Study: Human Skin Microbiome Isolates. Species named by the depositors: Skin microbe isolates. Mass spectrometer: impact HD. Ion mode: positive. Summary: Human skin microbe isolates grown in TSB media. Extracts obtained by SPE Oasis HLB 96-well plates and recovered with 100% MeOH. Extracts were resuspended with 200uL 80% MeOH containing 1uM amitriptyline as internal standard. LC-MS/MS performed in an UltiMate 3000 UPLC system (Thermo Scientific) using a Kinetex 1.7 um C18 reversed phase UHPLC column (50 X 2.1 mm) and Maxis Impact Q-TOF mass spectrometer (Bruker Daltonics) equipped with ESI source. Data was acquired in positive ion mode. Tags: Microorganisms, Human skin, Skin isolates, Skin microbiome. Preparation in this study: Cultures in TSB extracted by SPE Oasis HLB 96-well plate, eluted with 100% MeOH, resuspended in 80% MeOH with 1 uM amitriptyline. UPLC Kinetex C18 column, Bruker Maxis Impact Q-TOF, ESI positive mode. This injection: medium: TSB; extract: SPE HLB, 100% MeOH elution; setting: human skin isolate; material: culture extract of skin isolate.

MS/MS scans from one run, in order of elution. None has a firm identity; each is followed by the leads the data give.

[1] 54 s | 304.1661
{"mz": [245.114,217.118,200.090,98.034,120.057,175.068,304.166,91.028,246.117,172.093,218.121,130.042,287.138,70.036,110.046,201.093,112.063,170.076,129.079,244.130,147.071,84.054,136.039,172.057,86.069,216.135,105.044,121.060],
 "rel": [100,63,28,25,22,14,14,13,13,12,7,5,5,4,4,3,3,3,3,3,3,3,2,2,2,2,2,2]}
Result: Probably not a sample metabolite as such: magnesium adduct ion, MgC14H29O3Cl+. Confidence 0.91.

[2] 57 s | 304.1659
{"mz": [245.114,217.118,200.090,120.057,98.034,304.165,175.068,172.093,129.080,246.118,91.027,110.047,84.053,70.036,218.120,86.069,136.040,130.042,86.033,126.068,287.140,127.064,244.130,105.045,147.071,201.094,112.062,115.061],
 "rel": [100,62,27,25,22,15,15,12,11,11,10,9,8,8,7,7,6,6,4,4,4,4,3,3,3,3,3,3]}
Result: Probably not a sample metabolite as such: magnesium adduct ion, MgC14H29O3Cl+. Confidence 0.91.

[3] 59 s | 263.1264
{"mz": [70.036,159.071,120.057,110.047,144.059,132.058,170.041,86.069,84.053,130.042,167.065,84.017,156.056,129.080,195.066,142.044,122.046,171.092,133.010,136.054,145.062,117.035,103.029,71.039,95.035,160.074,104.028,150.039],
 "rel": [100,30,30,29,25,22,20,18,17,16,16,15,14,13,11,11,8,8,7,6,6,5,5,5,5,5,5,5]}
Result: Small ions: 171.092 C11H11N2+, 95.035 C3H3N4+.

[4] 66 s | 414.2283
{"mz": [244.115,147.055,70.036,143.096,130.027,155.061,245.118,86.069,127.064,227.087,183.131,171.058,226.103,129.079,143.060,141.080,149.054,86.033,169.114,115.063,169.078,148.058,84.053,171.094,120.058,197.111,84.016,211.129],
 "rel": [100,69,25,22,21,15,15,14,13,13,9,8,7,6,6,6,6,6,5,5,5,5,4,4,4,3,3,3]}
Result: Probably not a sample metabolite as such: magnesium adduct ion, MgC18H36N3O4S+. Confidence 0.63.

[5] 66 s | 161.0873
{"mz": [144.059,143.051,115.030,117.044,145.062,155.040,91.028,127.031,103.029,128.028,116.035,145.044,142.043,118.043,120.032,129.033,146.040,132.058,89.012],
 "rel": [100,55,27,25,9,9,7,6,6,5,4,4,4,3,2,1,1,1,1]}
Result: Precursor loses NH3 to 144.059.

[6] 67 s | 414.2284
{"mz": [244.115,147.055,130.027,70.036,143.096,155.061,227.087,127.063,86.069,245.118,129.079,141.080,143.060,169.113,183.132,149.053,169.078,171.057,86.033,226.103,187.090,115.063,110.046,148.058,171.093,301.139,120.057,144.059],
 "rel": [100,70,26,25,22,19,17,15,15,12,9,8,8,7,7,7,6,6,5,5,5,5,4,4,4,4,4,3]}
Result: Probably not a sample metabolite as such: magnesium adduct ion, MgC18H36N3O4S+. Confidence 0.63.

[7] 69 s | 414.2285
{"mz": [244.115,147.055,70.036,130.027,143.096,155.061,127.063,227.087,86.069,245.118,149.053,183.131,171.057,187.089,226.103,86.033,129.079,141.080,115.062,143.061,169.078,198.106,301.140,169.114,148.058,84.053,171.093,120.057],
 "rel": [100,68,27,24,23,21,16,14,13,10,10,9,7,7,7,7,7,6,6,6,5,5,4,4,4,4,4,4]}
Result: Probably not a sample metabolite as such: magnesium adduct ion, MgC18H36N3O4S+. Confidence 0.63.

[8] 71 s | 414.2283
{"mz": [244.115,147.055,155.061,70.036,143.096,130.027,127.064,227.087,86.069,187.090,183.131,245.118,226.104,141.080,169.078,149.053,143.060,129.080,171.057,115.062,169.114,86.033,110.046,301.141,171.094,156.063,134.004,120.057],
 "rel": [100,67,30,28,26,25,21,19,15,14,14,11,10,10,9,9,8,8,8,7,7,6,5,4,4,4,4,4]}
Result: Probably not a sample metabolite as such: magnesium adduct ion, MgC18H36N3O4S+. Confidence 0.63.

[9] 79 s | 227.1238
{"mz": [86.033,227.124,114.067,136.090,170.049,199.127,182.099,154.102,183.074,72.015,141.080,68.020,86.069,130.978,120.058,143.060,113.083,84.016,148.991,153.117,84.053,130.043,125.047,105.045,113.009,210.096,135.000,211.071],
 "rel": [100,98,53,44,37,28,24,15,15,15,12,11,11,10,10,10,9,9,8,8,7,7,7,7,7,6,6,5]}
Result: Possibly a dimer of the ion at 114.067.

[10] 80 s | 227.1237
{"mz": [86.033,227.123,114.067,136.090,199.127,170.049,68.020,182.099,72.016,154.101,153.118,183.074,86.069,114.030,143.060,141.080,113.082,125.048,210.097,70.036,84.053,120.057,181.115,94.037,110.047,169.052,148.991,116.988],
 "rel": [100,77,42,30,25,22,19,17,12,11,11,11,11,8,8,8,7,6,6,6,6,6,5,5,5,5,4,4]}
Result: Precursor loses CO to 199.127. Small ions: 113.082 C4H9N4+.

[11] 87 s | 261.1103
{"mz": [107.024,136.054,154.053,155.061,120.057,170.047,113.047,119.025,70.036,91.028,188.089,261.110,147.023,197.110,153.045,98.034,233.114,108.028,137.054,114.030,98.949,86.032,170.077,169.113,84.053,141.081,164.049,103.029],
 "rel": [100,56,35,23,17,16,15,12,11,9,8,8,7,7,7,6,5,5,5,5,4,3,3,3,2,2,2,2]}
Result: Precursor loses C3H9NO2 to 170.047. Small ions: 155.061 C10H7N2+.

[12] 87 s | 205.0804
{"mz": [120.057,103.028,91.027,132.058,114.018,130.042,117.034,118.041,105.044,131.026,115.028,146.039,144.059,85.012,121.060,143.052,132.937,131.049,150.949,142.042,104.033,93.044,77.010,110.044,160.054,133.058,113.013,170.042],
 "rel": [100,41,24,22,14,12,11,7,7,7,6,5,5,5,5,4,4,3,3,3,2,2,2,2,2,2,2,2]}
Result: Small ions: 114.018 C4H4NO3+, 105.044 C6H5N2+.

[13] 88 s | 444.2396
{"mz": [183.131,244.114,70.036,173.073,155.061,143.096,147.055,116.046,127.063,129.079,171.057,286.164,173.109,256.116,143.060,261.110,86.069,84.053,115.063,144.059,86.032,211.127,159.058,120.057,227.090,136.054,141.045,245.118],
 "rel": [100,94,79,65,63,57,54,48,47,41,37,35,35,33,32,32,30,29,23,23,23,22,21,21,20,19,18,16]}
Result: Small ions: 143.060 C9H7N2+, 141.045 C9H5N2+.

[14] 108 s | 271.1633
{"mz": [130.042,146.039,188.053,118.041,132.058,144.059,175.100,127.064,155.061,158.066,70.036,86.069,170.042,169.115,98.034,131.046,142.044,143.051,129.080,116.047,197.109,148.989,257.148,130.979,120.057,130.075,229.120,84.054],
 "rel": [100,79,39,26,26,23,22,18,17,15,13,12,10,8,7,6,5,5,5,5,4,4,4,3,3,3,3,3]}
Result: Not annotated.

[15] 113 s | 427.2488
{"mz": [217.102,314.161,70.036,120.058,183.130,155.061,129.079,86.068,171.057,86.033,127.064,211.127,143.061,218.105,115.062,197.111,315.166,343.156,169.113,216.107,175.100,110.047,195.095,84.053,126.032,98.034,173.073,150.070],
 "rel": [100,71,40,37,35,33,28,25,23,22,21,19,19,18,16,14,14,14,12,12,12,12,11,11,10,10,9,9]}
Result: Small ions: 155.061 C10H7N2+, 143.061 C9H7N2+.

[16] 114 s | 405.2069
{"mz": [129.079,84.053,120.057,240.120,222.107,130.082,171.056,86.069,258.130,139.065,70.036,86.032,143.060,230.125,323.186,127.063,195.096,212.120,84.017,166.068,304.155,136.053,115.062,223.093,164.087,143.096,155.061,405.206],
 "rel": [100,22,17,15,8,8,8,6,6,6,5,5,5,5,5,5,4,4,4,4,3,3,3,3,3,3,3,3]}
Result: Probably not a sample metabolite as such: magnesium adduct ion, MgC14H34N2O8Na+. Confidence 0.58.

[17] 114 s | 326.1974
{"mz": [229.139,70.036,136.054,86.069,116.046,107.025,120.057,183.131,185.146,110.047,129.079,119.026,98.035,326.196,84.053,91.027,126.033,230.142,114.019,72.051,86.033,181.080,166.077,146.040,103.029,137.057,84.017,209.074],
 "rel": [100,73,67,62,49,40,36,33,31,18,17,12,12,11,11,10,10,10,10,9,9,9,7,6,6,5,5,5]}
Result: Small ions: 114.019 C4H4NO3+, 98.035 C3H4N3O+.

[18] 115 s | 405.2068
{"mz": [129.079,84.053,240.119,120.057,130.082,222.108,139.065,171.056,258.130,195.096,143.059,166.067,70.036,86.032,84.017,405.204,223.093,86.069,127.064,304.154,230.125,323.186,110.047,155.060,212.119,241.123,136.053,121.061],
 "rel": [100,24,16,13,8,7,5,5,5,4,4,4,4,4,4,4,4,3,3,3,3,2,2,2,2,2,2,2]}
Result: Probably not a sample metabolite as such: magnesium adduct ion, MgC14H34N2O8Na+. Confidence 0.58.

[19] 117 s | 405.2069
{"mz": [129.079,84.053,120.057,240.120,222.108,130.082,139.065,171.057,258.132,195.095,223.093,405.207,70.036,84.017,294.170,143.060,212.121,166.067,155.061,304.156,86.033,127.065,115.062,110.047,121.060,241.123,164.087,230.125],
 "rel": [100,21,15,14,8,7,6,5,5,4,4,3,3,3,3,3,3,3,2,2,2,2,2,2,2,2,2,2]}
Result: Probably not a sample metabolite as such: magnesium adduct ion, MgC14H34N2O8Na+. Confidence 0.58.
